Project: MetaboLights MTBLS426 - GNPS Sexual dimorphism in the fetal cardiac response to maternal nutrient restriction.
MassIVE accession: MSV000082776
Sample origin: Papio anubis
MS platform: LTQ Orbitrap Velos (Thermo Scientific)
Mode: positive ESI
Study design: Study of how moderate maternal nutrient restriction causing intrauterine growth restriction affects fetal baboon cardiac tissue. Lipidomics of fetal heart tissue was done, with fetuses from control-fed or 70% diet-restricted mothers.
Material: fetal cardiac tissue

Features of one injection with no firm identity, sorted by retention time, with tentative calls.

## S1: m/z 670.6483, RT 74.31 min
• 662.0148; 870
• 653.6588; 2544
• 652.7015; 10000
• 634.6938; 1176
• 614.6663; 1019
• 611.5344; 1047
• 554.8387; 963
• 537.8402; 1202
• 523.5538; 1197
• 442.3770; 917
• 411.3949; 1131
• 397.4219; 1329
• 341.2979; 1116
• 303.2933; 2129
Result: Tentative composition C45H84NO2+. A better scan would help confirm this. Much of the strong signal is not assigned to this ion.

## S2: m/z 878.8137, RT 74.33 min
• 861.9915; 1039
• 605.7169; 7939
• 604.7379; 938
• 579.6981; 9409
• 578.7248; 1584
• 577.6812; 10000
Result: Ion formula C55H108NO6+; adduct and structure open. A better scan would help confirm this.

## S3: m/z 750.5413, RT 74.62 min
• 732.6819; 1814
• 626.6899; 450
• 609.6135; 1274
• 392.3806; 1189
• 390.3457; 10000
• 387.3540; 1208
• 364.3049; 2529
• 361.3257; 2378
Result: Ion formula C43H77NO7P+; adduct and structure open. A better scan would help confirm this.

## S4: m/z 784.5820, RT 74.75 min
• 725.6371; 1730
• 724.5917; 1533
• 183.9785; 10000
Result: Likely the lipid PC 36:3 (C44H82NO8P, [M+H]+). Confidence 0.72.

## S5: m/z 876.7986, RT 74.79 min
• 859.8792; 1229
• 605.6480; 452
• 603.6639; 5244
• 579.6380; 1465
• 577.6279; 10000 "C40H81O+"
• 575.6111; 1599 "C40H79O+"
Result: Tentative composition C55H106NO6+. Confidence 0.77.

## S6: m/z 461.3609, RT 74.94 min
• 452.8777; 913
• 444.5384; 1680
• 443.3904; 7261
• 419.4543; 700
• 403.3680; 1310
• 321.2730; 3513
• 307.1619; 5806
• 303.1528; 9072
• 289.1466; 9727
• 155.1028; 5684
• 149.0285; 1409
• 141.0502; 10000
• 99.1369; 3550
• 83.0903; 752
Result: Tentative composition C29H49O4+. A better scan would help confirm this. Much of the strong signal is not assigned to this ion.

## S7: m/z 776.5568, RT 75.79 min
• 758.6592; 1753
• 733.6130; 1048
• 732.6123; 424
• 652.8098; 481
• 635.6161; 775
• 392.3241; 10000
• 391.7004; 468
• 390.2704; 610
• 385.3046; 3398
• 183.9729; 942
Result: Ion formula C45H79NO7P+; adduct and structure open. A better scan would help confirm this.

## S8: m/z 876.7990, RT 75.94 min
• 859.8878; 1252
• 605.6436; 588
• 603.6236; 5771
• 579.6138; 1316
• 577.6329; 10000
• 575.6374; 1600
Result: Ion formula C55H106NO6+; adduct and structure open. A better scan would help confirm this.

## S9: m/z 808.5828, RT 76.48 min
• 808.5820; 873 "C46H83NO8P+ precursor"
• 749.5057; 1174
• 625.5153; 1870
• 603.5336; 650 "C39H71O4+"
• 184.0732; 10000 "C5H15NO4P+"
• 146.9817; 1218
Result: Tentative composition C46H83NO8P+. A better scan would help confirm this. Confidence 0.63.

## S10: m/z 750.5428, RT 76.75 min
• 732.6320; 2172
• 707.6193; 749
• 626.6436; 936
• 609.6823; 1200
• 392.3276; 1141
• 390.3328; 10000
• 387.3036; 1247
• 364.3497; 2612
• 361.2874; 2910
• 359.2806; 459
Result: Ion formula C43H77NO7P+; adduct and structure open. A better scan would help confirm this.

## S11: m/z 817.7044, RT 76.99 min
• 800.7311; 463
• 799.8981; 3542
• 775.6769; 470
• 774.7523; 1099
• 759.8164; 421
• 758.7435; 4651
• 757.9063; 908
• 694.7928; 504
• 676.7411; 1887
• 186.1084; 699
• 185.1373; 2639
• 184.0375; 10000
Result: Tentative composition C47H96N2O6P+. The selected precursor is its M+2 isotope peak.

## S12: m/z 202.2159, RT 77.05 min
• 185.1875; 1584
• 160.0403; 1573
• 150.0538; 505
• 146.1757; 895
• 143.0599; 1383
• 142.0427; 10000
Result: Tentative composition C12H28NO+. Much of the strong signal is not assigned to this ion.

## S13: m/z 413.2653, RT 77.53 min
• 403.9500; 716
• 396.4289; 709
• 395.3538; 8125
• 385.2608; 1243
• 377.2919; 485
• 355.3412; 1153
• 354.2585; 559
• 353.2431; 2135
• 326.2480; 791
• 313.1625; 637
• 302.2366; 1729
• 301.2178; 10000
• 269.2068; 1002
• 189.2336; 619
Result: Tentative composition C24H38NaO4+.

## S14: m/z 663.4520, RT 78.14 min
• 607.3900; 1951 "C38H56O4P+ (C4H8 lost)"
• 551.3276; 7104 "C34H48O4P+"
• 495.2653; 10000 "C30H40O4P+"
• 439.2028; 1289 "C26H32O4P+"
Result: [M+H]+ of C42H63O4P, probably Tris(2,4-di-tert-butylphenyl)phosphate, CC(C)(C)c1ccc(OP(=O)(Oc2ccc(C(C)(C)C)cc2C(C)(C)C)Oc2ccc(C(C)(C)C)cc2C(C)(C)C)c(C(C)(C)C)c1. Likely class: Organic phosphoric acids and derivatives. Confidence 0.80.
Ranked candidates for C42H63O4P [M+H]+: Tris(2,4-di-tert-butylphenyl)phosphate, CC(C)(C)c1ccc(OP(=O)(Oc2ccc(C(C)(C)C)cc2C(C)(C)C)Oc2ccc(C(C)(C)C)cc2C(C)(C)C)c(C(C)(C)C)c1, p=0.80; tris(3,5-ditert-butylphenyl) phosphate, CC(C)(C)c1cc(OP(=O)(Oc2cc(C(C)(C)C)cc(C(C)(C)C)c2)Oc2cc(C(C)(C)C)cc(C(C)(C)C)c2)cc(C(C)(C)C)c1, p=0.04; other, p=0.16

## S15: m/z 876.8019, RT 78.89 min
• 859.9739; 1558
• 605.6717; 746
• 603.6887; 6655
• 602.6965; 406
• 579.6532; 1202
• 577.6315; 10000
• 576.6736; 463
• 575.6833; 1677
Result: Ion formula C55H106NO6+; adduct and structure open. A better scan would help confirm this.
